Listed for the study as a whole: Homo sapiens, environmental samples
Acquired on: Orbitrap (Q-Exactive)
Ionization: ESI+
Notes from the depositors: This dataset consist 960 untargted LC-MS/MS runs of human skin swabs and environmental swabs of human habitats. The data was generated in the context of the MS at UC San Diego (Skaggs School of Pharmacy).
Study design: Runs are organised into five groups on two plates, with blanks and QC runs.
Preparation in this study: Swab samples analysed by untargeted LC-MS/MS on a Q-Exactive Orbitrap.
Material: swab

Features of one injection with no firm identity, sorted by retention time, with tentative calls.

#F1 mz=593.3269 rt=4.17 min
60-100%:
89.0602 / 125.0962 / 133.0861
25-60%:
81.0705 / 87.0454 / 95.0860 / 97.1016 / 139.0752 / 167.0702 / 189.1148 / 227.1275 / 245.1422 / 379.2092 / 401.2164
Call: Small ions: 133.0861 C6H13O3+, 97.1016 C7H13+, 95.0860 C7H11+, 89.0602 C4H9O2+, 81.0705 C6H9+. Formula: undetermined. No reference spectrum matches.

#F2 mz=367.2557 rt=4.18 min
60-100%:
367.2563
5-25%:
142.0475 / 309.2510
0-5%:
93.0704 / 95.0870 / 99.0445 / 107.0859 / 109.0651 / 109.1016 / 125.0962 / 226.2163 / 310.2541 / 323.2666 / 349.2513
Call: [M+Na]+ of C18H36N2O4; a weak lead is CCCCCCCCCCCC(=O)NCCN(CCO)CC(=O)O or something close to it.
Possible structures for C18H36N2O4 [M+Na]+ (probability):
- CCCCCCCCCCCC(=O)NCCN(CCO)CC(=O)O, p=0.60
- something else, p=0.40
Assigned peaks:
- 93.0704: C7H9+
- 99.0445: C5H7O2+
- 107.0859: C8H11+
- 109.0651: C7H9O+
- 109.1016: C8H13+
- 142.0475: C4H9NNaO3+
- 226.2163: C14H28NO+
- 309.2510: C16H34N2NaO2+ (C2H2O2 lost)
- 323.2666: C17H36N2NaO2+ (CO2 lost)
- 367.2563: C18H36N2NaO4+ (precursor)

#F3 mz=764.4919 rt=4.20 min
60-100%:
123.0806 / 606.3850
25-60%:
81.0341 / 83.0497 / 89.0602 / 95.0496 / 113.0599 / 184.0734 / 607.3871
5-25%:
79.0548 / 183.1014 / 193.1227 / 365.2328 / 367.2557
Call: Small ions: 113.0599 C6H9O2+, 95.0496 C6H7O+, 89.0602 C4H9O2+, 83.0497 C5H7O+, 81.0341 C5H5O+, 79.0548 C6H7+. Formula: undetermined. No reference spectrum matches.

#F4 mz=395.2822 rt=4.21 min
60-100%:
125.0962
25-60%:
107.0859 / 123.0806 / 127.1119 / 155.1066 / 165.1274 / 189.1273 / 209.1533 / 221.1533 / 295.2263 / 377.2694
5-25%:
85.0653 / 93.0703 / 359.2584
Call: Candidate ion formulas, none certain: C20H43O5S+, score 0.55. The first would be C20H42O5S as [M+H]+. If C20H43O5S+: fragments: 295.2263 C18H31O3+, 209.1533 C13H21O2+, 189.1273 C13H17O+, 165.1274 C11H17O+, 155.1066 C9H15O2+, 127.1119 C8H15O+, 107.0859 C8H11+, 93.0703 C7H9+, 85.0653 C5H9O+. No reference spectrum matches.

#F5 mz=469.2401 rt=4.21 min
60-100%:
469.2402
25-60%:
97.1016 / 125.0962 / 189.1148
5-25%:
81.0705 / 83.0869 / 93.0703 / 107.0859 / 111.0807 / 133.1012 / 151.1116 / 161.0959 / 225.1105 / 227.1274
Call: Likely formula C22H38O9 ([M+Na]+, ion C22H38NaO9+). This scan alone may not settle the call.
Assigned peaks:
- 81.0705: C6H9+
- 93.0703: C7H9+
- 97.1016: C7H13+
- 107.0859: C8H11+
- 111.0807: C7H11O+
- 133.1012: C10H13+
- 151.1116: C10H15O+
- 161.0959: C11H13O+
- 225.1105: C10H18NaO4+
- 227.1274: C12H19O4+
- 469.2402: C22H38NaO9+ (precursor)

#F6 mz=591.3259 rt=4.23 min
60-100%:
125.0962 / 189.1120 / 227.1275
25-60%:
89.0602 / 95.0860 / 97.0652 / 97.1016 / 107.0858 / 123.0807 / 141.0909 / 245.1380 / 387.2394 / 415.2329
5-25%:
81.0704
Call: Small ions: 141.0909 C8H13O2+, 107.0858 C8H11+, 97.1016 C7H13+, 97.0652 C6H9O+, 95.0860 C7H11+, 89.0602 C4H9O2+, 81.0704 C6H9+. Candidate ion formulas, none certain: C31H47N2O9+, score 0.10. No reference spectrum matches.

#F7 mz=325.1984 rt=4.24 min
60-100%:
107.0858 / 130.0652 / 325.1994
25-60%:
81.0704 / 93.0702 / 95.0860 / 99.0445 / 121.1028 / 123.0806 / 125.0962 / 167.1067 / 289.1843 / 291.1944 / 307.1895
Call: Small ions: 130.0652 C9H8N+, 107.0858 C8H11+, 99.0445 C5H7O2+, 95.0860 C7H11+, 93.0702 C7H9+, 81.0704 C6H9+. Formula: undetermined. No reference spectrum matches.

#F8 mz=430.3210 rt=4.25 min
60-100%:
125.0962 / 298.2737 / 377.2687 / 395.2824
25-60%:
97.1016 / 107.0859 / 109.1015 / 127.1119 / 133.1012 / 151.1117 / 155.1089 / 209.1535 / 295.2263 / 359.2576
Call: Small ions: 151.1117 C10H15O+, 133.1012 C10H13+, 127.1119 C8H15O+, 109.1015 C8H13+, 107.0859 C8H11+, 97.1016 C7H13+. Formula: undetermined. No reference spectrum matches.

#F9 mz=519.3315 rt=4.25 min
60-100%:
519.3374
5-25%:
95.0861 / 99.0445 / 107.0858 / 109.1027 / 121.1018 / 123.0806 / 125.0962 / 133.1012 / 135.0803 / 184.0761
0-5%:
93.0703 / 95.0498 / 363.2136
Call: Small ions: 135.0803 C9H11O+, 133.1012 C10H13+, 121.1018 C9H13+, 107.0858 C8H11+, 99.0445 C5H7O2+, 95.0861 C7H11+, 95.0498 C6H7O+, 93.0703 C7H9+. Formula: undetermined. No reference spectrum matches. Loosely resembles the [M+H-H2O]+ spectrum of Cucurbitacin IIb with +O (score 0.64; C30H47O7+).

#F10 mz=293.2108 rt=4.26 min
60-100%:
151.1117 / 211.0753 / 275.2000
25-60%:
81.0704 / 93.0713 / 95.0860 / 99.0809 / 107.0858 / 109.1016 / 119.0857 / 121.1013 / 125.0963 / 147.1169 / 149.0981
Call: Losses from the precursor: H2O to 275.2000. Small ions: 151.1117 C10H15O+, 147.1169 C11H15+, 121.1013 C9H13+, 119.0857 C9H11+, 109.1016 C8H13+, 107.0858 C8H11+, 99.0809 C6H11O+, 95.0860 C7H11+, 81.0704 C6H9+. Formula: undetermined. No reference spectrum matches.

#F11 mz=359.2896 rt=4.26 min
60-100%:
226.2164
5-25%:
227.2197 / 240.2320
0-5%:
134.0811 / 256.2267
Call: Likely formula C19H38N2O4 ([M+H]+, ion C19H39N2O4+).
Possible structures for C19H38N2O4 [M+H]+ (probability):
- CCCCCCCCCCCC(=O)NCCN(CCO)C(C)C(=O)O, p=0.14
- CCCCCCCCCCCC(=O)NCCN(CCO)CCC(=O)O, p=0.11
- something else, p=0.75
Assigned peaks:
- 134.0811: C5H12NO3+
- 226.2164: C14H28NO+
- 240.2320: C15H30NO+

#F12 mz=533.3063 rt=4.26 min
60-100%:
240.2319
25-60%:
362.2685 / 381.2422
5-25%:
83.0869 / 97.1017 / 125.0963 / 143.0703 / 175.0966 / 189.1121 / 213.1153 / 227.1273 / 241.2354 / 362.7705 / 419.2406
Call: Small ions: 143.0703 C7H11O3+, 97.1017 C7H13+. Formula: undetermined. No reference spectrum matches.

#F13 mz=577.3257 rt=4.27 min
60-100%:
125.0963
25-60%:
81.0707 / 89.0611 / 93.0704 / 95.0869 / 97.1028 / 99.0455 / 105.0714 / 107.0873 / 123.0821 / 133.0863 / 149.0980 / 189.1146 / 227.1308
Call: Small ions: 133.0863 C6H13O3+, 93.0704 C7H9+. Formula: undetermined. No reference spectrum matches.

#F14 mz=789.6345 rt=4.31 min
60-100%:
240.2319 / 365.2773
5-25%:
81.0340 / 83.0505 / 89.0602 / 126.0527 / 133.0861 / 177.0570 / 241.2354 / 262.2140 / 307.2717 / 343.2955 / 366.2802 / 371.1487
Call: Small ions: 133.0861 C6H13O3+, 89.0602 C4H9O2+, 81.0340 C5H5O+. Formula: undetermined. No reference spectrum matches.

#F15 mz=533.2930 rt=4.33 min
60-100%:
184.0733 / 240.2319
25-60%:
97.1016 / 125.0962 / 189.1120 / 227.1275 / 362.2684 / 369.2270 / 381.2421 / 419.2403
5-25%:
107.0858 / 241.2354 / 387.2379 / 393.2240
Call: Small ions: 107.0858 C8H11+, 97.1016 C7H13+. Formula: undetermined. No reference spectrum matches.
